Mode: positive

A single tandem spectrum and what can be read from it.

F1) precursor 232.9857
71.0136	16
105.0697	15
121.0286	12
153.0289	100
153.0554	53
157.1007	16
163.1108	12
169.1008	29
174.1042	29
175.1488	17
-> Precursor loses SO3 to 153.0289. Small ions: 153.0289 C6H5N2O3+.
